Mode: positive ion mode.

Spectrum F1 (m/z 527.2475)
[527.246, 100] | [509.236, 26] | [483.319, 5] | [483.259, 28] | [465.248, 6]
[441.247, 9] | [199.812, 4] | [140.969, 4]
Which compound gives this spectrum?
Ion C24H40NaO11+, likely [M+Na]+ of C24H40O11; structure open. Observed at 5.5 min.
Assigned peaks: 527.246 C24H40NaO11+ precursor; 509.236 C24H38NaO10+ loss of H2O; 483.259 C23H40NaO9+ loss of CO2; 465.248 C23H38NaO8+ loss of CH2O3; 441.247 C21H38NaO8+ loss of C3H2O3

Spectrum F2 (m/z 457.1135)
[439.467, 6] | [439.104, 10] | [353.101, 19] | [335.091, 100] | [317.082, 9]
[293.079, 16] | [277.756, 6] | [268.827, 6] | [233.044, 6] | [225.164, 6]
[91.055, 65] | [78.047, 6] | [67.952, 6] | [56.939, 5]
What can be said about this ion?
Best ion formula, uncertain: C23H21O10+. Observed at 5.6 min.
Assigned peaks: 439.104 C23H19O9+ loss of H2O; 353.101 C20H17O6+; 335.091 C20H15O5+; 317.082 C20H13O4+; 233.044 C12H9O5+; 91.055 C7H7+

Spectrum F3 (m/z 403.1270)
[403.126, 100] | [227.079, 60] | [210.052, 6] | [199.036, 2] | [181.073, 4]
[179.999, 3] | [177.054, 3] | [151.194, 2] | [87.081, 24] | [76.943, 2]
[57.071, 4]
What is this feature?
Likely COc1cc(C=CC(=O)NC(Cc2c[nH]c3ccccc23)C(=O)O)ccc1O or a close isomer (C21H20N2O5, [M+Na]+). Likely class: Carboxylic acids and derivatives. Observed at 5.6 min.
Assigned peaks: 403.126 C21H20N2NaO5+ precursor; 227.079 C11H12N2NaO2+; 210.052 C11H9NNaO2+; 181.073 C10H10N2Na+; 177.054 C10H9O3+; 87.081 C5H11O+; 57.071 C4H9+
Ranked candidates for C21H20N2O5 [M+Na]+: COc1cc(C=CC(=O)NC(Cc2c[nH]c3ccccc23)C(=O)O)ccc1O: 0.21; COc1ccc(C=CC(=O)NC(Cc2c[nH]c3ccccc23)C(=O)O)cc1O (in silico): 0.04; none of these: 0.75

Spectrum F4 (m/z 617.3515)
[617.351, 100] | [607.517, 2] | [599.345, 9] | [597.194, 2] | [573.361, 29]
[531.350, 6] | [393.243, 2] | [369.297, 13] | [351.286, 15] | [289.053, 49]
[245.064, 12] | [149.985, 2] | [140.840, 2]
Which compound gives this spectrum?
Ion C29H54NaO12+, likely [M+Na]+ of C29H54O12; structure open. Observed at 5.6 min.
Assigned peaks: 617.351 C29H54NaO12+ precursor; 573.361 C28H54NaO10+ loss of CO2; 531.350 C26H52NaO9+ loss of C3H2O3; 369.297 C20H42NaO4+; 351.286 C20H40NaO3+; 289.053 C9H14NaO9+; 245.064 C8H14NaO7+

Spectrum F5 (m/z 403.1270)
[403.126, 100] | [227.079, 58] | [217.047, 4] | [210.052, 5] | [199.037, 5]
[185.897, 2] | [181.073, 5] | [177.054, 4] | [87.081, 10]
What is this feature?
Likely COc1cc(C=CC(=O)NC(Cc2c[nH]c3ccccc23)C(=O)O)ccc1O or a close isomer (C21H20N2O5, [M+Na]+). Likely class: Carboxylic acids and derivatives. Observed at 5.7 min.
Assigned peaks: 403.126 C21H20N2NaO5+ precursor; 227.079 C11H12N2NaO2+; 217.047 C10H10NaO4+; 210.052 C11H9NNaO2+; 199.037 C10H8NaO3+; 181.073 C10H10N2Na+; 177.054 C10H9O3+; 87.081 C5H11O+
Ranked candidates for C21H20N2O5 [M+Na]+: COc1cc(C=CC(=O)NC(Cc2c[nH]c3ccccc23)C(=O)O)ccc1O: 0.21; COc1ccc(C=CC(=O)NC(Cc2c[nH]c3ccccc23)C(=O)O)cc1O (in silico): 0.04; none of these: 0.75

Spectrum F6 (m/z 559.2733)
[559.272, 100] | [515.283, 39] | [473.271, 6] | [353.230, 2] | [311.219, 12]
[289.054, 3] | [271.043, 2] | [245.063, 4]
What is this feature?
Best ion formula, uncertain: C27H43O12+. A better scan would help confirm this. Observed at 5.7 min.

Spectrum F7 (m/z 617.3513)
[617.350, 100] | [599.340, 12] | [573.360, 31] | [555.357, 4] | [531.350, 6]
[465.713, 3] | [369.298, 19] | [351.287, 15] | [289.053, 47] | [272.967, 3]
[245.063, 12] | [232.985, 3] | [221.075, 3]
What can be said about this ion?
Ion C29H54NaO12+, likely [M+Na]+ of C29H54O12; structure open. Observed at 5.7 min.
Assigned peaks: 617.350 C29H54NaO12+ precursor; 599.340 C29H52NaO11+ loss of H2O; 573.360 C28H54NaO10+ loss of CO2; 531.350 C26H52NaO9+ loss of C3H2O3; 369.298 C20H42NaO4+; 351.287 C20H40NaO3+; 289.053 C9H14NaO9+; 245.063 C8H14NaO7+

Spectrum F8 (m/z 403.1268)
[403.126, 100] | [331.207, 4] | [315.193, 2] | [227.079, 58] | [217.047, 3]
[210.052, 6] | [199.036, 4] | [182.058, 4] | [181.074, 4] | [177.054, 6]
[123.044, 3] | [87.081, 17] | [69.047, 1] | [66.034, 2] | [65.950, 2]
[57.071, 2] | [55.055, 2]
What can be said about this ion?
Likely COc1cc(C=CC(=O)NC(Cc2c[nH]c3ccccc23)C(=O)O)ccc1O or a close isomer (C21H20N2O5, [M+Na]+). Likely class: Carboxylic acids and derivatives. Observed at 5.7 min.
Assigned peaks: 403.126 C21H20N2NaO5+ precursor; 227.079 C11H12N2NaO2+; 217.047 C10H10NaO4+; 210.052 C11H9NNaO2+; 199.036 C10H8NaO3+; 182.058 C10H9NNaO+; 181.074 C10H10N2Na+; 177.054 C10H9O3+; 123.044 C7H7O2+; 87.081 C5H11O+
Ranked candidates for C21H20N2O5 [M+Na]+: COc1cc(C=CC(=O)NC(Cc2c[nH]c3ccccc23)C(=O)O)ccc1O: 0.21; COc1ccc(C=CC(=O)NC(Cc2c[nH]c3ccccc23)C(=O)O)cc1O (in silico): 0.04; none of these: 0.75

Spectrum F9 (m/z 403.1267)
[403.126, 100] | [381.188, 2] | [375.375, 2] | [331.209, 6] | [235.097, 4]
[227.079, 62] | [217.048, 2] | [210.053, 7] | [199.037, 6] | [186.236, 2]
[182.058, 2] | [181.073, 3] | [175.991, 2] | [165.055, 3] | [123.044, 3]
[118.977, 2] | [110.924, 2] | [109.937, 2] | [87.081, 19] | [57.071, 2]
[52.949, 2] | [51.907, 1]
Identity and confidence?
Likely COc1cc(C=CC(=O)NC(Cc2c[nH]c3ccccc23)C(=O)O)ccc1O or a close isomer (C21H20N2O5, [M+Na]+). Likely class: Carboxylic acids and derivatives. Observed at 5.7 min.
Assigned peaks: 403.126 C21H20N2NaO5+ precursor; 235.097 C13H15O4+; 227.079 C11H12N2NaO2+; 210.053 C11H9NNaO2+; 199.037 C10H8NaO3+; 181.073 C10H10N2Na+; 165.055 C9H9O3+; 123.044 C7H7O2+; 87.081 C5H11O+
Ranked candidates for C21H20N2O5 [M+Na]+: COc1cc(C=CC(=O)NC(Cc2c[nH]c3ccccc23)C(=O)O)ccc1O: 0.21; COc1ccc(C=CC(=O)NC(Cc2c[nH]c3ccccc23)C(=O)O)cc1O (in silico): 0.04; none of these: 0.75

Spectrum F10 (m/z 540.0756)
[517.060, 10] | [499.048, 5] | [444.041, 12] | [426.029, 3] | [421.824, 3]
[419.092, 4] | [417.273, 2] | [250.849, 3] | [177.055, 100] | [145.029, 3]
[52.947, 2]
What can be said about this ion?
Formula candidates: C18H23NO16P+, score 0.11. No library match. Observed at 5.7 min.

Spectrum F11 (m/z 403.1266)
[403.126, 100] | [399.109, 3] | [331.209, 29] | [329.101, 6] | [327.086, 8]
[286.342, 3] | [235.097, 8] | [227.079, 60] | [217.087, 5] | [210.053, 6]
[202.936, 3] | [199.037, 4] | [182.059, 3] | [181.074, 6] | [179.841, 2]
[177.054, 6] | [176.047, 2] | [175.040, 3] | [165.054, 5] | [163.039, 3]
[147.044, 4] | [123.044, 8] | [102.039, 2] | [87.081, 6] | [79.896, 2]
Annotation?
Likely COc1cc(C=CC(=O)NC(Cc2c[nH]c3ccccc23)C(=O)O)ccc1O or a close isomer (C21H20N2O5, [M+Na]+). Likely class: Carboxylic acids and derivatives. Observed at 5.7 min.
Assigned peaks: 403.126 C21H20N2NaO5+ precursor; 327.086 C19H14NNaO3+•; 235.097 C13H15O4+; 227.079 C11H12N2NaO2+; 217.087 C13H13O3+; 210.053 C11H9NNaO2+; 199.037 C10H8NaO3+; 182.059 C10H9NNaO+; 181.074 C10H10N2Na+; 177.054 C10H9O3+; 175.040 C10H7O3+; 165.054 C9H9O3+; 163.039 C9H7O3+; 147.044 C9H7O2+; 123.044 C7H7O2+; 87.081 C5H11O+
Ranked candidates for C21H20N2O5 [M+Na]+: COc1cc(C=CC(=O)NC(Cc2c[nH]c3ccccc23)C(=O)O)ccc1O: 0.21; COc1ccc(C=CC(=O)NC(Cc2c[nH]c3ccccc23)C(=O)O)cc1O (in silico): 0.04; none of these: 0.75

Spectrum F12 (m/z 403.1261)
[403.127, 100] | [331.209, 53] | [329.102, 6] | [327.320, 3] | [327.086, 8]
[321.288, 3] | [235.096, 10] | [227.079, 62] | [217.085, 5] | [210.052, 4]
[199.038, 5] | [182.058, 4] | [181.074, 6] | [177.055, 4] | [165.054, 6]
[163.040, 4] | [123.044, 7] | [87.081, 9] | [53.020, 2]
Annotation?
Likely COc1cc(C=CC(=O)NC(Cc2c[nH]c3ccccc23)C(=O)O)ccc1O or a close isomer (C21H20N2O5, [M+Na]+). Likely class: Carboxylic acids and derivatives. Observed at 5.7 min.
Assigned peaks: 403.127 C21H20N2NaO5+ precursor; 327.086 C19H14NNaO3+•; 235.096 C13H15O4+; 227.079 C11H12N2NaO2+; 210.052 C11H9NNaO2+; 199.038 C12H7O3+; 182.058 C10H9NNaO+; 181.074 C10H10N2Na+; 177.055 C10H9O3+; 165.054 C9H9O3+; 163.040 C9H7O3+; 123.044 C7H7O2+; 87.081 C5H11O+
Ranked candidates for C21H20N2O5 [M+Na]+: COc1cc(C=CC(=O)NC(Cc2c[nH]c3ccccc23)C(=O)O)ccc1O: 0.21; COc1ccc(C=CC(=O)NC(Cc2c[nH]c3ccccc23)C(=O)O)cc1O (in silico): 0.04; none of these: 0.75

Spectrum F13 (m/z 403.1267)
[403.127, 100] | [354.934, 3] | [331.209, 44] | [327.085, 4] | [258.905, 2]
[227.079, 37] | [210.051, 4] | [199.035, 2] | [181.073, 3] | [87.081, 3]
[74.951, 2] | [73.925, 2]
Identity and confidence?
Best ion formula, uncertain: C21H20N2NaO5+. Observed at 5.8 min.

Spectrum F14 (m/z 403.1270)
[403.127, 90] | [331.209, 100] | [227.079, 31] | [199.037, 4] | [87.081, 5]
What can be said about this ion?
Best ion formula, uncertain: C21H20N2NaO5+. Observed at 5.8 min.

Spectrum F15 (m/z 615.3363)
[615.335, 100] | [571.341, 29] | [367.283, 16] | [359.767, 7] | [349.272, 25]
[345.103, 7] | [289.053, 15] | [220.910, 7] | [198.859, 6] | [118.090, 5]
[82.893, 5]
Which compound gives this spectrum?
Ion C29H52NaO12+, likely [M+Na]+ of C29H52O12; structure open. A better scan would help confirm this. Observed at 5.8 min.
Assigned peaks: 615.335 C29H52NaO12+ precursor; 349.272 C20H38NaO3+; 345.103 C11H21O12+; 289.053 C9H14NaO9+

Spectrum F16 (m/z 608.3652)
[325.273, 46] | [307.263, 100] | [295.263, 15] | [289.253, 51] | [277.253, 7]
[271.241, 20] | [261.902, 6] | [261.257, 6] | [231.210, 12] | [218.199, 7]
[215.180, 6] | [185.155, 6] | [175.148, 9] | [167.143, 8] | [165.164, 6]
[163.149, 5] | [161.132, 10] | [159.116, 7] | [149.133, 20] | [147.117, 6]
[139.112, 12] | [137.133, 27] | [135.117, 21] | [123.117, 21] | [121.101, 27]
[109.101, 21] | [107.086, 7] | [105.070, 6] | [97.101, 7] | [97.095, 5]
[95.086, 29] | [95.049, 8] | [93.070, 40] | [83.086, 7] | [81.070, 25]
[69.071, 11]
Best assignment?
Best ion formula, uncertain: C29H54NO12+. Observed at 5.9 min.
Assigned peaks: 325.273 C20H37O3+; 307.263 C20H35O2+; 295.263 C19H35O2+; 289.253 C20H33O+; 277.253 C19H33O+; 271.241 C20H31+; 261.257 C19H33+; 231.210 C17H27+; 215.180 C16H23+; 175.148 C13H19+; 167.143 C11H19O+; 165.164 C12H21+; 161.132 C12H17+; 159.116 C12H15+; 149.133 C11H17+; 147.117 C11H15+; 139.112 C9H15O+; 137.133 C10H17+; 135.117 C10H15+; 123.117 C9H15+; 121.101 C9H13+; 109.101 C8H13+; 107.086 C8H11+; 105.070 C8H9+; 97.101 C7H13+; 95.086 C7H11+; 95.049 C6H7O+; 93.070 C7H9+; 83.086 C6H11+; 81.070 C6H9+; 69.071 C5H9+

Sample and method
Sample origin: Coffea arabica
Instrument: Orbitrap Fusion
Sample: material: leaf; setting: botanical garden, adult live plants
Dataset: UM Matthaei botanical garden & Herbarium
